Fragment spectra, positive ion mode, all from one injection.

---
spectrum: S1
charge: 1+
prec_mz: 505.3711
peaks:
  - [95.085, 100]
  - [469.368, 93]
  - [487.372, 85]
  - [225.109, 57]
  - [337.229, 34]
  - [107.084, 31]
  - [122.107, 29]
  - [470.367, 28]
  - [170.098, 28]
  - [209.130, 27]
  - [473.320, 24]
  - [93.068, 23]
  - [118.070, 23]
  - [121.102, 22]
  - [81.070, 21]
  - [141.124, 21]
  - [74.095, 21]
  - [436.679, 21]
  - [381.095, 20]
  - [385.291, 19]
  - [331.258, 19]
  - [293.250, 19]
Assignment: Fragments with one fitting formula: 95.085 C7H11+, 81.070 C6H9+.

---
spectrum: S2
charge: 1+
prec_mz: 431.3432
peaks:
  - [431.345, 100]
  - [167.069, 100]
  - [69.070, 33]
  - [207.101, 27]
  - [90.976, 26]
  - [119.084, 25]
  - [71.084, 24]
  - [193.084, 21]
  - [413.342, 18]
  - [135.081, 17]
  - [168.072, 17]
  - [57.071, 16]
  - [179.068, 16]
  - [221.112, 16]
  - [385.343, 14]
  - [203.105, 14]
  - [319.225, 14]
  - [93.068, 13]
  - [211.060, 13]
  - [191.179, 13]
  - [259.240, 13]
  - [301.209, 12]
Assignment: Unassigned.

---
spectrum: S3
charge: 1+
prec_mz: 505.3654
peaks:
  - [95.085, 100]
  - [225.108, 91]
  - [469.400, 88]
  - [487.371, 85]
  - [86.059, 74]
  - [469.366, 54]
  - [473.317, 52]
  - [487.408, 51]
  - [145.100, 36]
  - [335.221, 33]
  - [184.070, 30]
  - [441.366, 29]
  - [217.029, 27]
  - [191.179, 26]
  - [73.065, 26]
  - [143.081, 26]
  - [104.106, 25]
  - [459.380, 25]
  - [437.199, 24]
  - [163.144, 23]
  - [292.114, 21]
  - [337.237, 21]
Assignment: Fragments with one fitting formula: 163.144 C7H19N2O2+, 95.085 C7H11+, 73.065 C4H9O+.

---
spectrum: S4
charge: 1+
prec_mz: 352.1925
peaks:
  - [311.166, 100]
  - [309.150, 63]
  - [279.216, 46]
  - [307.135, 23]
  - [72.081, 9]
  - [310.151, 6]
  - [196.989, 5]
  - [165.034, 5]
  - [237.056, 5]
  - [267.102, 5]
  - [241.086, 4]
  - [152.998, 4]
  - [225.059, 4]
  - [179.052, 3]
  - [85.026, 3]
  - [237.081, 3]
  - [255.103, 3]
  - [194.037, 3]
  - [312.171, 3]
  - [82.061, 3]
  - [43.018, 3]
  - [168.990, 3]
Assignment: Neutral losses: C2H7N to 307.135. Fragments with one fitting formula: 72.081 C4H10N+.

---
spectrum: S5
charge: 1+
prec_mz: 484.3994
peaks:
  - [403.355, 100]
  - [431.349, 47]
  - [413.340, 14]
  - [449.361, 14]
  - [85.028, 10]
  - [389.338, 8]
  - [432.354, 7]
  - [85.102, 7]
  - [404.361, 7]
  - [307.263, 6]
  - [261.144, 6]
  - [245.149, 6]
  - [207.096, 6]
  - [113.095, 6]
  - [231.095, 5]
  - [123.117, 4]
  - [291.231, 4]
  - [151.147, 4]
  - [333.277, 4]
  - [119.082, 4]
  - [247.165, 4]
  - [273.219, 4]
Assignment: Composition C28H54NO5+; not identified further.

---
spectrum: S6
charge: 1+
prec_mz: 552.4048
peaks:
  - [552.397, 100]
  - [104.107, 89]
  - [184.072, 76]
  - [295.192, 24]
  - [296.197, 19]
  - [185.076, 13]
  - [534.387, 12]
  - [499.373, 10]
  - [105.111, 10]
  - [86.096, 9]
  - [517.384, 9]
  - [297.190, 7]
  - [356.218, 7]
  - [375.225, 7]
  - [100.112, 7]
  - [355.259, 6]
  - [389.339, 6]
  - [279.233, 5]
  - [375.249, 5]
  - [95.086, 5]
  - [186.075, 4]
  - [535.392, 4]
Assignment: Fragments with one fitting formula: 104.107 C5H14NO+, 100.112 C6H14N+, 95.086 C7H11+, 86.096 C5H12N+.

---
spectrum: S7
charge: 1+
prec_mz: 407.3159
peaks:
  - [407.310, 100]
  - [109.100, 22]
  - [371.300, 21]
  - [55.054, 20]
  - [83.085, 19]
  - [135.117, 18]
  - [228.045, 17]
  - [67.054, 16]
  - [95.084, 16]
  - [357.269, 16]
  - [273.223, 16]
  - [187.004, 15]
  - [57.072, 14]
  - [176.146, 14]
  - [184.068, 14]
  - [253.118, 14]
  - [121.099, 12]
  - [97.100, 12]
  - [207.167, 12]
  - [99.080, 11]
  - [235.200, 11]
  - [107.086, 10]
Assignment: Fragments with one fitting formula: 135.117 C10H15+, 99.080 C6H11O+, 83.085 C6H11+, 67.054 C5H7+, 55.054 C4H7+.

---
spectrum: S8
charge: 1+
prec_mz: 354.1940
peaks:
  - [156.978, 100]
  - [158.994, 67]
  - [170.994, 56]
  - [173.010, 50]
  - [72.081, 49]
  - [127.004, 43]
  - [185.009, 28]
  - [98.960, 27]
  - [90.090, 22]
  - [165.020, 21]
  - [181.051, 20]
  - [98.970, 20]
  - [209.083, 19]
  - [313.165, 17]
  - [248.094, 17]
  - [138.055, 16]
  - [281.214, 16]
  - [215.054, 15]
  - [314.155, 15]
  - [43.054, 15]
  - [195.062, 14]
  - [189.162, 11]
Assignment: Fragments with one fitting formula: 138.055 C7H8NO2+, 72.081 C4H10N+, 43.054 C3H7+.

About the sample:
Organism or sample type: Homo sapiens
Instrument: 6545 Q-TOF LC/MS
Data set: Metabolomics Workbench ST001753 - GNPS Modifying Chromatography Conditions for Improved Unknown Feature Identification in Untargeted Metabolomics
Keywords: GNPS
